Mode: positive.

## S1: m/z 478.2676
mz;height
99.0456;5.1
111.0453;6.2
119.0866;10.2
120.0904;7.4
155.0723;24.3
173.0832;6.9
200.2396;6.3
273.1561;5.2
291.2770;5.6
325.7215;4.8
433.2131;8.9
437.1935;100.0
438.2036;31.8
By mass alone: 119.0866 C9H11+, 111.0453 C6H7O2+, 99.0456 C5H7O2+. Retention 321 s.

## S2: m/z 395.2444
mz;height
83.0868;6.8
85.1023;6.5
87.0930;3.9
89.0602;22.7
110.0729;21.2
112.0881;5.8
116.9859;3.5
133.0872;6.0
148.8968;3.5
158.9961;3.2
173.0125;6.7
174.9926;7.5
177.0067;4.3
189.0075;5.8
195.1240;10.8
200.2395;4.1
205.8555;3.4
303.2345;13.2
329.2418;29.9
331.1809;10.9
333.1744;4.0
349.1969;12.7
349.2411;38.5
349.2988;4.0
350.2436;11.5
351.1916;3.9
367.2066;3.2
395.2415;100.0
Mass differences fit CH2O2 to 349.2411. By mass alone: 133.0872 C6H13O3+, 89.0602 C4H9O2+, 87.0930 C4H11N2+, 85.1023 C6H13+, 83.0868 C6H11+. Possible markers: 133.0872 (polyethylene glycol unit), 89.0602 (polyethylene glycol unit). Retention 538 s.

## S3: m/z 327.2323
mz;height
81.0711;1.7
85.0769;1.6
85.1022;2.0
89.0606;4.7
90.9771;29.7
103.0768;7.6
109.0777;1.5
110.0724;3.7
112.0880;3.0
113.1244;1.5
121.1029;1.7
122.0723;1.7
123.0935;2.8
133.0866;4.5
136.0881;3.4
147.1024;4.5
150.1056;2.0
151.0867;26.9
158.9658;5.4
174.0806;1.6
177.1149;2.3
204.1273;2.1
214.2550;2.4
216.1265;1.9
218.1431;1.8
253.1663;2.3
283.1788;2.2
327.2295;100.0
Ion formula C20H32NaO2+; adduct and structure open. This ion alone may not settle the call. Retention 587 s.

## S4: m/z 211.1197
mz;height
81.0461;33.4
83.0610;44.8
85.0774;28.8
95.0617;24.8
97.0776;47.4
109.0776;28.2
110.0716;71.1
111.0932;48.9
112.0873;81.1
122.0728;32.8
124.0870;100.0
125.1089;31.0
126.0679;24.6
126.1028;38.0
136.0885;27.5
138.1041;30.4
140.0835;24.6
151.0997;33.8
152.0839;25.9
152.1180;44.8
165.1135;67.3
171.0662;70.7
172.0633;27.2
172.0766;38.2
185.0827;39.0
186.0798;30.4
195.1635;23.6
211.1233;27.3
Tentative composition C9H15N4O2+. This ion alone may not settle the call. Confidence 0.84. Retention 590 s.
Assigned peaks: 165.1135: C8H13N4+; 152.1180: C8H14N3+; 140.0835: C6H10N3O+; 138.1041: C7H12N3+; 136.0885: C7H10N3+; 126.1028: C6H12N3+; 125.1089: C7H13N2+; 124.0870: C6H10N3+; 122.0728: C6H8N3+; 112.0873: C5H10N3+; 111.0932: C6H11N2+; 110.0716: C5H8N3+; 109.0776: C6H9N2+; 97.0776: C5H9N2+; 95.0617: C5H7N2+; 85.0774: C4H9N2+; 83.0610: C4H7N2+; 81.0461: C4H5N2+

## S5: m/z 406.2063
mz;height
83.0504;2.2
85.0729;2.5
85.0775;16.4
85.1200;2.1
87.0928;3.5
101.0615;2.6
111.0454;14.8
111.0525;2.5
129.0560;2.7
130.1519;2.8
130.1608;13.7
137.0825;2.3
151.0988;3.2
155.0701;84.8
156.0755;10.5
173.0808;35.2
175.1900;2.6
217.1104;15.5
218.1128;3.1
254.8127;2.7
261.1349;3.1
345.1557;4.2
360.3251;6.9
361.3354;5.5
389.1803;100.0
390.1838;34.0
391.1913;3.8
[M+NH4]+ of C18H28O9; a weak lead is 1,4,7,14,17-pentaoxacyclotricosane-8,13,18,23-tetrone, O=C1CCCCC(=O)OCCOC(=O)CCCCC(=O)OCCOCCO1 or something close to it. Class: Carboxylic acids and derivatives. Confidence 0.52. Retention 596 s.
Assigned peaks: 389.1803: C18H29O9+; 345.1557: C16H25O8+; 217.1104: C13H15NO2+•; 173.0808: C8H13O4+; 155.0701: C8H11O3+; 111.0454: C6H7O2+
Structure candidates for C18H28O9 [M+NH4]+, most likely first: 1,4,7,14,17-pentaoxacyclotricosane-8,13,18,23-tetrone, O=C1CCCCC(=O)OCCOC(=O)CCCCC(=O)OCCOCCO1, p=37%; not listed, p=63%

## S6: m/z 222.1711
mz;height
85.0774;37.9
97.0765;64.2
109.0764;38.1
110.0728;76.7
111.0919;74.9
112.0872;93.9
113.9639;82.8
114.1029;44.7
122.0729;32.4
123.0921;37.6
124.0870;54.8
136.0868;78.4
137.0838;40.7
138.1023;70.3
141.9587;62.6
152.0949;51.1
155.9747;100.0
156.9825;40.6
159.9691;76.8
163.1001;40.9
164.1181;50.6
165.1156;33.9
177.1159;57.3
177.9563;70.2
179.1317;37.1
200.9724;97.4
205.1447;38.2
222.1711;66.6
Tentative composition C11H20N5+. This spectrum alone may not be enough to confirm it. Confidence 0.79. Retention 598 s.
Assigned peaks: 222.1711: precursor; 205.1447: C11H17N4+; 164.1181: C9H14N3+; 152.0949: C6H10N5+; 138.1023: C7H12N3+; 137.0838: C6H9N4+; 136.0868: C7H10N3+; 124.0870: C6H10N3+; 123.0921: C7H11N2+; 122.0729: C6H8N3+; 114.1029: C5H12N3+; 112.0872: C5H10N3+; 111.0919: C6H11N2+; 110.0728: C5H8N3+; 109.0764: C6H9N2+; 97.0765: C5H9N2+; 85.0774: C4H9N2+

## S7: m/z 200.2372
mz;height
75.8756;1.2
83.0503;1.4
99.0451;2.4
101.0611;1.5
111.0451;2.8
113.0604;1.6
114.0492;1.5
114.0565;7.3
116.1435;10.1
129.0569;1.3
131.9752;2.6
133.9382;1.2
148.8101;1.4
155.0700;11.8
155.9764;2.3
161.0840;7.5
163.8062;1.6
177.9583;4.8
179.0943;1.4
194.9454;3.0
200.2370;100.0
Tentative composition C13H30N+. Retention 720 s.

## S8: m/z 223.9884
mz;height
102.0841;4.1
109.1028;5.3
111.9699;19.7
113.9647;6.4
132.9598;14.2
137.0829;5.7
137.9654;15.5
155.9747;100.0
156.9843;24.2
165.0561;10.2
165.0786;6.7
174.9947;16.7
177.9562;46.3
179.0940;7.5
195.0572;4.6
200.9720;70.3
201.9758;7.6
Reads as inorganic or metal-containing ion. Confidence 0.80. Retention 720 s.

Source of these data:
Species: Homo sapiens
Instrument: Q Exactive
Study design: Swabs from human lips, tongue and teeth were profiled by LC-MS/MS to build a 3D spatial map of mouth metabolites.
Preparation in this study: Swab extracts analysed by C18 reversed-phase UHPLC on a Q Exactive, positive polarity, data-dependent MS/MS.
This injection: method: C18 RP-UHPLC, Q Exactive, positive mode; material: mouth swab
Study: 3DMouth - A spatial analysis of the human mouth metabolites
